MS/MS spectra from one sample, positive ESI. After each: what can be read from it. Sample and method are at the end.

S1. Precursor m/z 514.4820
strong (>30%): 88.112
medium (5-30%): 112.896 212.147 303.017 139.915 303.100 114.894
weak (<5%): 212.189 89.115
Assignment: Small ions: 88.112 C5H14N+. Candidate ion formulas, none certain: C31H64NO4+ (25% of fragment height). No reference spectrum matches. Retention time: 7.4 min. CE 40.

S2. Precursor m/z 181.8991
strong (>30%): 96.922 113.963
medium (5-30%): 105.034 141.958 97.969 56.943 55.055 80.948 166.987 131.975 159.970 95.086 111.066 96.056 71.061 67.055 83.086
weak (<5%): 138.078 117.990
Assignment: Reads as inorganic or metal-containing ion. (p = 0.80). Retention time: 7.4 min. CE 40.

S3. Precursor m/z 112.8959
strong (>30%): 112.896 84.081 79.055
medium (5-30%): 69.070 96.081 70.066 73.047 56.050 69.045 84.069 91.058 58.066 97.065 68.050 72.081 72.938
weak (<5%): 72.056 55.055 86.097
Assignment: No confident formula. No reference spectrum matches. Retention time: 7.5 min. CE 40.

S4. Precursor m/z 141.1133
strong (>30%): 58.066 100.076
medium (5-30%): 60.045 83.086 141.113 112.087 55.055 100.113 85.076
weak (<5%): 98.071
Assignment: Likely Methenamine, C1N2CN3CN1CN(C2)C3 (C6H12N4, [M+H]+). Likely class: Diazinanes. (p = 0.86). Retention time: 7.4 min. CE 40.
Peak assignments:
- 55.055 C4H7+ (loss of C2H6N4)
- 58.066 C3H8N+ (loss of C3H5N3)
- 85.076 C4H9N2+ (loss of C2H4N2)
- 112.087 C5H10N3+ (loss of CH3N)
- 141.113 C6H13N4+ precursor
Chance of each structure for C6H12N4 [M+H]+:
- Methenamine, C1N2CN3CN1CN(C2)C3 (0.86)
- none of these (0.14)

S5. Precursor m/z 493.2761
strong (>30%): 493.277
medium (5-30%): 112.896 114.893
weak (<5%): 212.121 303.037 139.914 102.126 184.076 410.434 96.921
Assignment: Composition C22H46KO9+; not identified further. Another ion of the same compound would help confirm this. Retention time: 7.4 min. CE 40.

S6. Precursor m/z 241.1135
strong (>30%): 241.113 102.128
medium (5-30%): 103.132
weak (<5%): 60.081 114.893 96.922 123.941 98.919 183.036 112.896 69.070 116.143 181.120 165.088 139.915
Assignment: Small ions: 60.081 C3H10N+. No confident formula. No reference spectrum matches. The spectrum may be mixed. Retention time: 7.3 min. CE 40.

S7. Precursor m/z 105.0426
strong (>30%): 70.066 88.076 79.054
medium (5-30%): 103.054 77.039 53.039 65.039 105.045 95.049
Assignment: Small ions: 53.039 C4H5+. No confident formula. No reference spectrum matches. Retention time: 7.4 min. CE 40.

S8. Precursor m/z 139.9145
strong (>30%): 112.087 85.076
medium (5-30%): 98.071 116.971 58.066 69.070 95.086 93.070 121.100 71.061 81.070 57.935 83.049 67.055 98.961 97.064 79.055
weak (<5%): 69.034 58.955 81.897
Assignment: No confident formula. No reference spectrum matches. Retention time: 7.5 min. CE 40.

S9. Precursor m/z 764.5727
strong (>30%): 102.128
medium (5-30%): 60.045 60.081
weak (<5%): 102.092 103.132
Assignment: Small ions: 102.128 C6H16N+, 60.081 C3H10N+, 60.045 C2H6NO+. No confident formula. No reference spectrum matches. Retention time: 7.4 min. CE 40.

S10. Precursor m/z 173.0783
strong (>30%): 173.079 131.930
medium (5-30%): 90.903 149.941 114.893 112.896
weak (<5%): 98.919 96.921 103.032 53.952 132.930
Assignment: Reads as inorganic or metal-containing ion. (p = 0.80). Retention time: 7.4 min. CE 40.

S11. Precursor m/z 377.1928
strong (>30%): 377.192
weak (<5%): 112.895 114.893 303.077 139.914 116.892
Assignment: Composition C16H34KO7+; not identified further. Another ion of the same compound would help confirm this. Retention time: 7.4 min. CE 40.

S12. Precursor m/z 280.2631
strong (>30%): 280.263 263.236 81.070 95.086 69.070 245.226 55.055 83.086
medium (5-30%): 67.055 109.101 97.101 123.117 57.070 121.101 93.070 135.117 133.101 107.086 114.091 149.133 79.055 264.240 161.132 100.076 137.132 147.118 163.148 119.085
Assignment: A weak lead: FA 18:2 amide, C18H33NO, [M+H]+. (p = 0.66). Retention time: 7.5 min. CE 40.
Peak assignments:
- 55.055 C4H7+
- 57.070 C4H9+
- 67.055 C5H7+
- 69.070 C5H9+
- 79.055 C6H7+
- 81.070 C6H9+ (loss of C12H25NO)
- 83.086 C6H11+ (loss of C12H23NO)
- 93.070 C7H9+ (loss of C11H25NO)
- 95.086 C7H11+ (loss of C11H23NO)
- 97.101 C7H13+ (loss of C11H21NO)
- 100.076 C5H10NO+ (loss of C13H24)
- 107.086 C8H11+ (loss of C10H23NO)
- 109.101 C8H13+ (loss of C10H21NO)
- 114.091 C6H12NO+ (loss of C12H22)
- 119.085 C9H11+ (loss of C9H23NO)
- 121.101 C9H13+ (loss of C9H21NO)
- 123.117 C9H15+ (loss of C9H19NO)
- 133.101 C10H13+ (loss of C8H21NO)
- 135.117 C10H15+ (loss of C8H19NO)
- 137.132 C10H17+ (loss of C8H17NO)
- 147.118 C11H15+ (loss of C7H19NO)
- 149.133 C11H17+ (loss of C7H17NO)
- 163.148 C12H19+ (loss of C6H15NO)
- 245.226 C18H29+ (loss of H2O + NH3)
- 263.236 C18H31O+ (loss of NH3)
- 280.263 C18H34NO+ precursor

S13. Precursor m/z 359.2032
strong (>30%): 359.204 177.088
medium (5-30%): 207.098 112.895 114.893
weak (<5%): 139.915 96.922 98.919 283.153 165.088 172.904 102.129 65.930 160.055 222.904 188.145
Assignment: Best ion formula, uncertain: C14H27N6O5+. (p = 0.86). Retention time: 7.3 min. CE 40.
Peak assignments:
- 102.129 C6H16N+
- 177.088 C7H9N6+ (loss of C7H18O5)
- 207.098 C7H15N2O5+ (loss of C7H12N4)
- 359.204 C14H27N6O5+ precursor
Chance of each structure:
- COCN(CO)c1nc(N(COC)COC)nc(N(COC)COC)n1 as [M+H-H2O]+ (0.30)
- C=CN(COC)c1nc(N(CO)CCO)nc(N(COC)COC)n1 as [M+H]+ (0.04)
- none of these (0.66)

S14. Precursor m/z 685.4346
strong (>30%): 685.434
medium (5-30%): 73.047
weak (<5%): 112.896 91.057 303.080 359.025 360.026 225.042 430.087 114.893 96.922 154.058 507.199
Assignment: Composition C42H63NaO4P+; not identified further. Another ion of the same compound would help confirm this. Retention time: 7.4 min. CE 40.

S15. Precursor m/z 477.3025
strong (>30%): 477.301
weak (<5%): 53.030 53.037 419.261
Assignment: Ion C22H46NaO9+, likely [M+Na]+ of C22H46O9; structure open. Likely class: Organooxygen compounds. Another ion of the same compound would help confirm this. (p = 0.92). Retention time: 7.3 min. CE 40.
Peak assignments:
- 419.261 C19H40NaO8+ (loss of C3H6O)
- 477.301 C22H46NaO9+ precursor

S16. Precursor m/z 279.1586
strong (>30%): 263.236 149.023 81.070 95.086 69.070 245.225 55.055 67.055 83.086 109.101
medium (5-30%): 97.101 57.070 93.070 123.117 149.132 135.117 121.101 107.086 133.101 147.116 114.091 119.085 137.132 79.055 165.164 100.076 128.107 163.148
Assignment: Ion C16H23O4+, likely [M+H]+ of C16H22O4; structure open. Likely class: Benzene and substituted derivatives. (p = 0.98). Retention time: 7.5 min. CE 40.
Peak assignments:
- 55.055 C4H7+
- 57.070 C4H9+
- 67.055 C5H7+
- 69.070 C5H9+
- 79.055 C6H7+
- 81.070 C6H9+ (loss of C10H14O4)
- 83.086 C6H11+ (loss of C10H12O4)
- 93.070 C7H9+ (loss of C9H14O4)
- 95.086 C7H11+ (loss of C9H12O4)
- 97.101 C7H13+ (loss of C9H10O4)
- 107.086 C8H11+ (loss of C8H12O4)
- 109.101 C8H13+ (loss of C8H10O4)
- 119.085 C9H11+ (loss of C7H12O4)
- 121.101 C9H13+ (loss of C7H10O4)
- 123.117 C9H15+ (loss of C7H8O4)
- 133.101 C10H13+ (loss of C6H10O4)
- 135.117 C10H15+ (loss of C6H8O4)
- 137.132 C10H17+ (loss of C6H6O4)
- 147.116 C11H15+ (loss of C5H8O4)
- 149.023 C8H5O3+ (loss of C8H18O)
- 149.132 C11H17+ (loss of C5H6O4)
- 163.148 C12H19+ (loss of C4H4O4)
- 165.164 C12H21+ (loss of C4H2O4)
Chance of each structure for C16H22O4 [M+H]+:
- Dibutyl phthalate, CCCCOC(=O)c1ccccc1C(=O)OCCCC (0.30)
- Diisobutyl phthalate, CC(C)COC(=O)c1ccccc1C(=O)OCC(C)C (0.11)
- none of these (0.59)

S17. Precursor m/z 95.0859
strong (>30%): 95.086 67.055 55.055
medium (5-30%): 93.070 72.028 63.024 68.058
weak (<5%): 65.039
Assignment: Best ion formula, uncertain: C7H11+. (p = 0.90). Retention time: 7.5 min. CE 40.
Peak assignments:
- 55.055 C4H7+ (loss of C3H4)
- 65.039 C5H5+ (loss of C2H6)
- 67.055 C5H7+ (loss of C2H4)
- 95.086 C7H11+ precursor

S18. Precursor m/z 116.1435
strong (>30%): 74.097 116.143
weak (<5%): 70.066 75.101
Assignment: Ion C7H18N+, likely [M+H]+ of C7H17N; structure open. Likely class: Organonitrogen compounds. (p = 0.89). Retention time: 7.3 min. CE 40.
Peak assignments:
- 74.097 C4H12N+ (loss of C3H6)
- 116.143 C7H18N+ precursor
Chance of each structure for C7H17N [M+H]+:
- Butylisopropylamine, CCCCNC(C)C (0.17)
- methanidyl(dipropyl)azanium, [CH2-][NH+](CCC)CCC (0.03)
- none of these (0.80)

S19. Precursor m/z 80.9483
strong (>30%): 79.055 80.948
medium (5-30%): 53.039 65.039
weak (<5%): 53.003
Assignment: No confident formula. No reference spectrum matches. Retention time: 7.5 min. CE 40.

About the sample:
Species: Homo sapiens
Mass spectrometer: Thermo Q Exactive HF-X Orbitrap
This injection: strain: SNU-668 Erastin-resistant; method: positive ion mode; material: gastric cancer cells; genotype: non-targeting control shRNA; treatment: Control; sample source: NC6
Project: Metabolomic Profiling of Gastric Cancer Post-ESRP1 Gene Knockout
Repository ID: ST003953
